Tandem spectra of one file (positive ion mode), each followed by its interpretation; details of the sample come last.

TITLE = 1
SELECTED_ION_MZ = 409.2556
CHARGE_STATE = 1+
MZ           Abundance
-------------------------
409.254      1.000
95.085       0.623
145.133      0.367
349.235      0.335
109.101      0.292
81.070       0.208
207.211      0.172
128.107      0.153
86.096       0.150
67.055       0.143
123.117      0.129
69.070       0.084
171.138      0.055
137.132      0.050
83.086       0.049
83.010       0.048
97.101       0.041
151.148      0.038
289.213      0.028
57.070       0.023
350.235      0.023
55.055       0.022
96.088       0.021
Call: Mass differences fit C2H4O2 to 349.235. By mass alone: 171.138 C10H19O2+, 151.148 C11H19+, 145.133 C7H17N2O+, 137.132 C10H17+, 128.107 C7H14NO+, 123.117 C9H15+, 109.101 C8H13+, 97.101 C7H13+, 95.085 C7H11+, 86.096 C5H12N+, 83.086 C6H11+, 81.070 C6H9+, 69.070 C5H9+, 67.055 C5H7+. Possible markers: 86.096 (leucine or isoleucine immonium). Formula candidates: C19H33N6O4+ (95% of fragment height). RT = 451 s

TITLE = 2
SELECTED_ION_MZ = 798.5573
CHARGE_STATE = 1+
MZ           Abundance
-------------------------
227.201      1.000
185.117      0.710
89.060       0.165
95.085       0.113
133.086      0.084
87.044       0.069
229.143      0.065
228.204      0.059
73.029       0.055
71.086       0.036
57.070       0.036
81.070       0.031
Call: C40H80NO14+; most likely C40H76O14 as [M+NH4]+. No structure assigned. RT = 452 s.
Ranked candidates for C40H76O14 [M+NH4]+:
CCCCCCCCCCCC(=O)OCCOCCOCCOCCOCCOCCOCCOCCOCCOC(=O)CCCCCCCCC(=O)O (in silico) 15%
none of these 85%
Peak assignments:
73.029 = C3H5O2+
87.044 = C4H7O2+
89.060 = C4H9O2+
95.085 = C7H11+
185.117 = C10H17O3+
227.201 = C14H27O2+
229.143 = C12H21O4+

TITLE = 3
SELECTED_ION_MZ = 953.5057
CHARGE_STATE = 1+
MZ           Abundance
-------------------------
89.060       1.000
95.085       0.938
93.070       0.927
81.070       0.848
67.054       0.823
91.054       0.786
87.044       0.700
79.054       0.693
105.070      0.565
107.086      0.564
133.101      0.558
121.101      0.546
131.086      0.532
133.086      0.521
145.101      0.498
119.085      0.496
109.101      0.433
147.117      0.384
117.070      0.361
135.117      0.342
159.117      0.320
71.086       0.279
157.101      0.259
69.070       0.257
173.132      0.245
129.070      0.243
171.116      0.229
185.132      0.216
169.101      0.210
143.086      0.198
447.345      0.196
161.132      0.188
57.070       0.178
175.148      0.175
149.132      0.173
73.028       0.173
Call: Tentative composition C47H78NaO18+. This ion alone may not settle the call. RT = 450 s.
Peak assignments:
57.070 = C4H9+
67.054 = C5H7+
69.070 = C5H9+
71.086 = C5H11+
73.028 = C3H5O2+
79.054 = C6H7+
81.070 = C6H9+
87.044 = C4H7O2+
89.060 = C4H9O2+
91.054 = C7H7+
93.070 = C7H9+
95.085 = C7H11+
105.070 = C8H9+
107.086 = C8H11+
109.101 = C8H13+
117.070 = C9H9+
119.085 = C9H11+
121.101 = C9H13+
129.070 = C10H9+
131.086 = C10H11+
135.117 = C10H15+
143.086 = C11H11+
145.101 = C11H13+
147.117 = C11H15+
149.132 = C11H17+
157.101 = C12H13+
159.117 = C12H15+
161.132 = C12H17+
169.101 = C13H13+
171.116 = C13H15+
173.132 = C13H17+
175.148 = C13H19+
185.132 = C14H17+

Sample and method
Source: Homo sapiens
Mass spectrometer: Q Exactive
Study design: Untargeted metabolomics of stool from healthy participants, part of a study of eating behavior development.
Method: C18 RP-UHPLC, Q Exactive, positive mode
Extract: ethanol-water (9:1)
Material: stool
Clinical group: healthy
Dataset: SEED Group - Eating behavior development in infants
